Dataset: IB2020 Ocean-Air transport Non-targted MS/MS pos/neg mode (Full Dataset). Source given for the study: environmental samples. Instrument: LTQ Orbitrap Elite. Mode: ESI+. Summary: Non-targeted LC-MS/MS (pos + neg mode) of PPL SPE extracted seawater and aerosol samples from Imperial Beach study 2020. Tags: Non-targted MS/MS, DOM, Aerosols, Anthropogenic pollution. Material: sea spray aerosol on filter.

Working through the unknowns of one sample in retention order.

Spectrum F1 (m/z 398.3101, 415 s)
{"peaks": [[189.1116, 999, "C9H17O4+"], [59.0494, 826, "C3H7O+"], [117.0906, 808, "C6H13O2+"], [190.1152, 747], [125.0957, 554, "C8H13O+"], [103.0747, 472, "C5H11O2+"], [87.0801, 356, "C5H11O+"], [126.0989, 352], [171.1007, 314, "C9H15O3+"], [73.0645, 304, "C4H9O+"], [246.1413, 286], [228.1288, 256], [305.1451, 220], [175.1313, 217, "C9H19O3+"], [131.1055, 213, "C7H15O2+"], [97.1005, 198, "C7H13+"], [227.1266, 195], [172.1044, 192], [383.9979, 189], [89.0589, 184, "C4H9O2+"], [145.1208, 182], [245.1374, 180], [161.1158, 164, "C8H17O3+"], [135.0798, 150, "C9H11O+"], [153.0896, 150, "C9H13O2+"], [87.0432, 137, "C4H7O2+"], [189.1468, 129], [107.0846, 124, "C8H11+"], [137.0586, 119, "C8H9O2+"], [123.0797, 118, "C8H11O+"], [380.1521, 110], [109.1012, 99, "C8H13+"], [147.1001, 84], [304.1438, 82], [119.0848, 79, "C9H11+"], [136.0825, 78]]}
Interpretation: Likely formula C19H40O7 ([M+NH4]+, ion C19H44NO7+). Likely class: Organooxygen compounds. This scan alone may not settle the call.

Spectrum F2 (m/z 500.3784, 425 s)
{"peaks": [[117.0906, 999, "C6H13O2+"], [59.0488, 627, "C3H7O+"], [175.1324, 313, "C9H19O3+"], [115.0749, 77, "C6H11O2+"], [233.1793, 67], [57.0331, 51, "C3H5O+"], [99.0800, 41, "C6H11O+"], [101.0957, 39], [135.1015, 36], [251.1902, 20]]}
Interpretation: Likely PPG (8), CC(O)COC(C)COC(C)COC(C)COC(C)COC(C)COC(C)COC(C)CO (C24H50O9, [M+NH4]+). Likely class: Organooxygen compounds.
Chance of each structure for C24H50O9 [M+NH4]+: PPG (8), CC(O)COC(C)COC(C)COC(C)COC(C)COC(C)COC(C)COC(C)CO: 71% | CC(O)COC(C)COC(C)COC(C)COCC(C)OCC(C)OCC(C)OCC(C)O: 6% | something else: 23%

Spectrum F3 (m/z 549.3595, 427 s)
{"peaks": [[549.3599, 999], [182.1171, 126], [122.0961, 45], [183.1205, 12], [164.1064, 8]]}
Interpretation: The ion is C26H54NaO10+. Another ion of the same compound would help confirm this.
